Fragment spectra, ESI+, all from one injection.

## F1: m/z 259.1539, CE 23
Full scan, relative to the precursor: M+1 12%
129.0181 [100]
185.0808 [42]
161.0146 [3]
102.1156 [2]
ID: Tentative composition C13H23O5+. Estimated probability 0.52. RT = 3.5 min.
Fragment ions: 185.0808 C9H13O4+; 129.0181 C5H5O4+

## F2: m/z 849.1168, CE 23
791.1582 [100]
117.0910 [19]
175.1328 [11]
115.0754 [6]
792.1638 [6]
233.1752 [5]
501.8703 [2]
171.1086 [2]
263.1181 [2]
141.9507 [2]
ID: Unassigned. The spectrum may be mixed. RT = 3.5 min

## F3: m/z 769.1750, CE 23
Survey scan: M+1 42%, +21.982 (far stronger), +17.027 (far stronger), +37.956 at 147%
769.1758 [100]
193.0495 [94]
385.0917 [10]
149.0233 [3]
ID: Tentative composition C40H33O16+. Another ion of the same compound would help confirm this. Estimated probability 0.54. RT = 3.5 min.
Fragment ions: 769.1758 C40H33O16+ precursor; 385.0917 C20H17O8+; 193.0495 C10H9O4+

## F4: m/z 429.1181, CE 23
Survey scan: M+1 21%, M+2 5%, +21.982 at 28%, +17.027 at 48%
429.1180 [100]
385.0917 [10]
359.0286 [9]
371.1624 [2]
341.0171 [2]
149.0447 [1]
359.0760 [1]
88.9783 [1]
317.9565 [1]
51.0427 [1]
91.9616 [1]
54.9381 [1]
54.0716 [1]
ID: Reads as siloxane background ion. Estimated probability 0.95. RT = 3.5 min

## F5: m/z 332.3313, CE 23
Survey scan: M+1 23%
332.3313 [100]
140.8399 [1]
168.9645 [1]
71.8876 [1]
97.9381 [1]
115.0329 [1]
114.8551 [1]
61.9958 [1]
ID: Composition C23H42N+; not identified further. A better scan would help confirm this. RT = 3.5 min

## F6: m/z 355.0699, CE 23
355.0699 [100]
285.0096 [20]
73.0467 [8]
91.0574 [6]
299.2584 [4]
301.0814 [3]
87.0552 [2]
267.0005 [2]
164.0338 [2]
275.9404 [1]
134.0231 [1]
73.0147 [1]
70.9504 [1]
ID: Reads as siloxane background ion. Estimated probability 0.95. The spectrum may be mixed. RT = 3.5 min

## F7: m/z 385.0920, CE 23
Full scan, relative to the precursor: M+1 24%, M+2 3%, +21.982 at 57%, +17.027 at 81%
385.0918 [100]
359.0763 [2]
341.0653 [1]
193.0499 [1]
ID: Tentatively O=C1OCCOC(=O)c2ccc(cc2)C(=O)OCCOC(=O)c2ccc1cc2 (C20H16O8, [M+H]+). Estimated probability 0.63. RT = 3.5 min.
Chance of each structure for C20H16O8 [M+H]+: O=C1OCCOC(=O)c2ccc(cc2)C(=O)OCCOC(=O)c2ccc1cc2 63%; O=C1OCCOC(=O)c2cccc(c2)C(=O)OCCOC(=O)c2cccc1c2 5%; none of these 32%
Fragment ions: 385.0918 C20H17O8+ precursor; 359.0763 C18H15O8+; 341.0653 C18H13O7+; 193.0499 C10H9O4+

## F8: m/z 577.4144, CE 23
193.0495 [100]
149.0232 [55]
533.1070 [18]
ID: Tentatively Anapoe-X-114, CC(C)(C)CC(C)(C)c1ccc(OCCOCCOCCOCCOCCOCCOCCOCCO)cc1 (C30H54O9, [M+NH4]+). What was isolated is the M+1 isotope of that ion. Estimated probability 0.69. The spectrum may be mixed. RT = 3.5 min

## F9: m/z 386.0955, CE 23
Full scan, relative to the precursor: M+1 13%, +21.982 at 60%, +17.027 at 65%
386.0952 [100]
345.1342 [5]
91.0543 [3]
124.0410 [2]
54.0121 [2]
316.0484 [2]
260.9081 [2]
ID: Tentative composition C20H17O8+. What was isolated is the M+1 isotope of that ion. RT = 3.5 min

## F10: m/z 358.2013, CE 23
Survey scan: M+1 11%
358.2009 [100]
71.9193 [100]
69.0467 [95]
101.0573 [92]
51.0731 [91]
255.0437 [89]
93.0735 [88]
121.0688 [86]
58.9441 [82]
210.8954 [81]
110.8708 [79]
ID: Tentative composition C21H28NO4+. A better scan would help confirm this. Much of the strong signal is not assigned to this ion. RT = 3.5 min

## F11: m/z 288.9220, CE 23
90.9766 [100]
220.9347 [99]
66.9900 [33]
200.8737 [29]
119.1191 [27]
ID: Reads as inorganic or metal-containing ion. Estimated probability 0.65. RT = 3.5 min

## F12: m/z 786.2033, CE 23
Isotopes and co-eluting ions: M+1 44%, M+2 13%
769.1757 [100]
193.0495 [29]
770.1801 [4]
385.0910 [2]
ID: [M+NH4]+ of C40H32O16, probably O=C1OCCOC(=O)c2ccc(cc2)C(=O)OCCOC(=O)c2ccc(cc2)C(=O)OCCOC(=O)c2ccc(cc2)C(=O)OCCOC(=O)c2ccc1cc2. Estimated probability 0.72. RT = 3.5 min.
Chance of each structure for C40H32O16 [M+NH4]+: O=C1OCCOC(=O)c2ccc(cc2)C(=O)OCCOC(=O)c2ccc(cc2)C(=O)OCCOC(=O)c2ccc(cc2)C(=O)OCCOC(=O)c2ccc1cc2 72%; none of these 28%
Fragment ions: 769.1757 C40H33O16+; 193.0495 C10H9O4+

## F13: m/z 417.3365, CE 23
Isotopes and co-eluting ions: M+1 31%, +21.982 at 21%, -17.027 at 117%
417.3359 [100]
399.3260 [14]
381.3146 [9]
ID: Ion C27H45O3+, likely [M+H]+ of C27H44O3; structure open. A better scan would help confirm this. Estimated probability 0.72. RT = 3.5 min.
Chance of each structure for C27H44O3 [M+H]+: 7-keto-25-hydroxycholesterol, CC(CCCC(C)(C)O)C1CCC2C3C(=O)C=C4CC(O)CCC4(C)C3CCC12C 14%; CC(C)C(O)CCC(C)C1CC(=O)C2=C3CCC4CC(O)CCC4(C)C3CCC21C 3%; none of these 83%
Fragment ions: 417.3359 C27H45O3+ precursor; 399.3260 C27H43O2+; 381.3146 C27H41O+

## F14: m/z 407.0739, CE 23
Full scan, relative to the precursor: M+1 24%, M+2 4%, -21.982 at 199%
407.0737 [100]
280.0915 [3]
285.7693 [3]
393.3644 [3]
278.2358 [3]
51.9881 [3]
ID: Tentative composition C20H16NaO8+. Another ion of the same compound would help confirm this. RT = 3.5 min

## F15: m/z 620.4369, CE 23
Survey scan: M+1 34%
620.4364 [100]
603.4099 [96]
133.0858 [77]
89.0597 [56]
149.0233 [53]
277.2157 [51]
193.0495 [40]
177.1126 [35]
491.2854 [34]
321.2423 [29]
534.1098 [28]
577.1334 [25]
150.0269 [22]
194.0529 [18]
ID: Tentatively Igepal CA, CC(C)(C)CC(C)(C)c1ccc(OCCOCCOCCOCCOCCOCCOCCOCCOCCO)cc1 (C32H58O10, [M+NH4]+). Likely class: Benzene and substituted derivatives. Estimated probability 0.61. RT = 3.5 min.
Chance of each structure for C32H58O10 [M+NH4]+: Igepal CA, CC(C)(C)CC(C)(C)c1ccc(OCCOCCOCCOCCOCCOCCOCCOCCOCCO)cc1 61%; CCCCCCCCc1ccc(OCCOCCOCCOCCOCCOCCOCCOCCOCCO)cc1 6%; none of these 33%
Fragment ions: 620.4364 C32H62NO10+ precursor; 603.4099 C32H59O10+; 491.2854 C24H43O10+; 321.2423 C20H33O3+; 277.2157 C18H29O2+; 193.0495 C10H9O4+; 177.1126 C8H17O4+; 149.0233 C8H5O3+; 133.0858 C6H13O3+; 89.0597 C4H9O2+

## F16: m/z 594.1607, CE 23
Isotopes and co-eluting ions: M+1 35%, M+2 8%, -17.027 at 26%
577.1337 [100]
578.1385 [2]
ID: Tentative composition C30H28NO12+. Estimated probability 0.54. RT = 3.5 min.
Fragment ions: 577.1337 C30H25O12+

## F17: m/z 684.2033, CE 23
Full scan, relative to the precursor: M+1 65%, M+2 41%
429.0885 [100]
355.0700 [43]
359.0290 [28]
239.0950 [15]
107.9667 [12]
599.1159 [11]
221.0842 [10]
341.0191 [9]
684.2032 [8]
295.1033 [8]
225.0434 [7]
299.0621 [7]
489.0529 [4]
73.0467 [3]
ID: Reads as siloxane background ion. Estimated probability 0.95. RT = 3.5 min

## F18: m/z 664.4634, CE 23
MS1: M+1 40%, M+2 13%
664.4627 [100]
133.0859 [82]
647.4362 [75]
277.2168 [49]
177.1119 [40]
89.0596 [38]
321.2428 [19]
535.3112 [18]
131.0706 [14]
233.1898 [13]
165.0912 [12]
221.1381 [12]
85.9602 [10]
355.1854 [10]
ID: Tentatively Oxtoxynol-10, CC(C)(C)CC(C)(C)c1ccc(OCCOCCOCCOCCOCCOCCOCCOCCOCCOCCO)cc1 (C34H62O11, [M+NH4]+). Likely class: Benzene and substituted derivatives. Estimated probability 0.59. RT = 3.6 min.
Chance of each structure for C34H62O11 [M+NH4]+: Oxtoxynol-10, CC(C)(C)CC(C)(C)c1ccc(OCCOCCOCCOCCOCCOCCOCCOCCOCCOCCO)cc1 59%; CCCCCCCCc1ccc(OCCOCCOCCOCCOCCOCCOCCOCCOCCOCCO)cc1 6%; CCCCCC(C)(C)c1ccc(OCCOCCOCCOCCOCCOCCOCCOCCOCCOCCO)cc1 4%; CC(C)(C)c1ccc(OCCOCCOCCOCCOCCOCCOCCOCCOCCOCCO)c(C(C)(C)C)c1 3%; none of these 28%
Fragment ions: 664.4627 C34H66NO11+ precursor; 647.4362 C34H63O11+; 535.3112 C26H47O11+; 321.2428 C20H33O3+; 277.2168 C18H29O2+; 233.1898 C16H25O+; 221.1381 C10H21O5+; 177.1119 C8H17O4+; 165.0912 C10H13O2+; 133.0859 C6H13O3+; 131.0706 C6H11O3+; 89.0596 C4H9O2+

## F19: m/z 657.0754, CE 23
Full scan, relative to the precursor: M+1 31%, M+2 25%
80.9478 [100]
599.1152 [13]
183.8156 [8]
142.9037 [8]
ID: Reads as inorganic or metal-containing ion. Estimated probability 0.65. RT = 3.6 min

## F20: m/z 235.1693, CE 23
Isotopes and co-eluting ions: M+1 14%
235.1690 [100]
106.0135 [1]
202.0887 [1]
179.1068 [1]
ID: Tentative composition C15H23O2+. A better scan would help confirm this. RT = 3.6 min

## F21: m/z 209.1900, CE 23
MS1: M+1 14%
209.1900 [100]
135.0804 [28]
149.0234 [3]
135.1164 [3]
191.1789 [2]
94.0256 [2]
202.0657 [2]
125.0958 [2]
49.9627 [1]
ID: Ion C14H25O+, likely [M+H]+ of C14H24O; structure open. RT = 3.6 min

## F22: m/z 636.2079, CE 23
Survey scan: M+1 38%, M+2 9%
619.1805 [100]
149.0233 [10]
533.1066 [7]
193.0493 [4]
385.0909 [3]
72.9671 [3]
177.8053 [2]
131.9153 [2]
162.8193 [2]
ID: Tentative composition C33H34NO12+. Estimated probability 0.66. RT = 3.6 min.
Fragment ions: 619.1805 C33H31O12+; 533.1066 C28H21O11+; 193.0493 C10H9O4+; 149.0233 C8H5O3+

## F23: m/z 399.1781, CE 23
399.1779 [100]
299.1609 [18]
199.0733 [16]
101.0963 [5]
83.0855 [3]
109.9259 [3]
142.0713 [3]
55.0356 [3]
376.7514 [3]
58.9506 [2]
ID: Tentative composition C21H28NaO6+. A better scan would help confirm this. Estimated probability 0.70. The spectrum may be mixed. RT = 3.6 min.
Fragment ions: 399.1779 C21H28NaO6+ precursor; 299.1609 C17H24NaO3+; 199.0733 C11H12NaO2+; 101.0963 C6H13O+; 83.0855 C6H11+

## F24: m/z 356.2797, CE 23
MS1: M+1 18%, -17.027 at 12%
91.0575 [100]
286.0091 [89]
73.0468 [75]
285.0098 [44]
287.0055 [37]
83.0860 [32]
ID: Reads as siloxane background ion. Estimated probability 0.95. RT = 3.6 min

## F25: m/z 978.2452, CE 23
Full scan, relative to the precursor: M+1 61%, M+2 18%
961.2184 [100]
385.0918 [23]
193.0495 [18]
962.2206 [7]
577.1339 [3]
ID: [M+NH4]+ of C50H40O20, probably O=C1OCCOC(=O)c2ccc(cc2)C(=O)OCCOC(=O)c2ccc(cc2)C(=O)OCCOC(=O)c2ccc(cc2)C(=O)OCCOC(=O)c2ccc(cc2)C(=O)OCCOC(=O)c2ccc1cc2. Estimated probability 0.80. RT = 3.6 min.
Chance of each structure for C50H40O20 [M+NH4]+: O=C1OCCOC(=O)c2ccc(cc2)C(=O)OCCOC(=O)c2ccc(cc2)C(=O)OCCOC(=O)c2ccc(cc2)C(=O)OCCOC(=O)c2ccc(cc2)C(=O)OCCOC(=O)c2ccc1cc2 80%; none of these 20%
Fragment ions: 961.2184 C50H41O20+; 385.0918 C20H17O8+; 193.0495 C10H9O4+

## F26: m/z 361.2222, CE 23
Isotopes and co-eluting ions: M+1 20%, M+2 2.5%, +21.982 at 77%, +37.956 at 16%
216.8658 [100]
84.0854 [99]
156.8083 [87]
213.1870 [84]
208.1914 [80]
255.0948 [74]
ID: Tentative composition C18H33O7+. Another ion of the same compound would help confirm this. Much of the strong signal is not assigned to this ion. RT = 3.6 min

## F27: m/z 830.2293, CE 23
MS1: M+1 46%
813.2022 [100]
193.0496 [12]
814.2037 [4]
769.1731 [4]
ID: Tentatively O=C1OCCOCCOC(=O)c2ccc(cc2)C(=O)OCCOC(=O)c2ccc(cc2)C(=O)OCCOC(=O)c2ccc(cc2)C(=O)OCCOC(=O)c2ccc1cc2 (C42H36O17, [M+NH4]+). Estimated probability 0.54. RT = 3.6 min.
Chance of each structure for C42H36O17 [M+NH4]+: O=C1OCCOCCOC(=O)c2ccc(cc2)C(=O)OCCOC(=O)c2ccc(cc2)C(=O)OCCOC(=O)c2ccc(cc2)C(=O)OCCOC(=O)c2ccc1cc2 54%; none of these 46%
Fragment ions: 813.2022 C42H37O17+; 193.0496 C10H9O4+

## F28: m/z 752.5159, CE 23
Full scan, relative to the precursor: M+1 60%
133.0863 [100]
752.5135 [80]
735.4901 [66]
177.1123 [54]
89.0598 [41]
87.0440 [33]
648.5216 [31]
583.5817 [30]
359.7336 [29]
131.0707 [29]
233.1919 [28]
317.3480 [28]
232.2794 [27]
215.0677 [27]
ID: Tentatively CC(C)(C)CC(C)(C)c1ccc(OCCOCCOCCOCCOCCOCCOCCOCCOCCOCCOCCOCCO)cc1 (C38H70O13, [M+NH4]+). Likely class: Benzene and substituted derivatives. A better scan would help confirm this. Estimated probability 0.61. RT = 3.6 min.
Chance of each structure for C38H70O13 [M+NH4]+: CC(C)(C)CC(C)(C)c1ccc(OCCOCCOCCOCCOCCOCCOCCOCCOCCOCCOCCOCCO)cc1 61%; CCCCCCCCc1ccc(OCCOCCOCCOCCOCCOCCOCCOCCOCCOCCOCCOCCO)cc1 3%; none of these 36%
Fragment ions: 752.5135 C38H74NO13+ precursor; 735.4901 C38H71O13+; 177.1123 C8H17O4+; 133.0863 C6H13O3+; 131.0707 C6H11O3+; 89.0598 C4H9O2+; 87.0440 C4H7O2+

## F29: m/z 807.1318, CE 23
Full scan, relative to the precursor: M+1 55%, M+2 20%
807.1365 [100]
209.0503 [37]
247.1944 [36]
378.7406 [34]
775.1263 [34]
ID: Tentative composition C40H32KO16+. Another ion of the same compound would help confirm this. RT = 3.6 min

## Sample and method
Organism: Homo sapiens
Mass spectrometer: Thermo Orbitrap Exploris 240
Study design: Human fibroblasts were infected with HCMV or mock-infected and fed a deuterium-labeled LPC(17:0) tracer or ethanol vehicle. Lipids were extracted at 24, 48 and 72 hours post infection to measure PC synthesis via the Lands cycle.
Strain: HFF-hTERT fibroblasts
Treatment: HCMV infection (TB40/E-GFP)
Time: 48 hours post infection
Material: cultured fibroblast cells
Data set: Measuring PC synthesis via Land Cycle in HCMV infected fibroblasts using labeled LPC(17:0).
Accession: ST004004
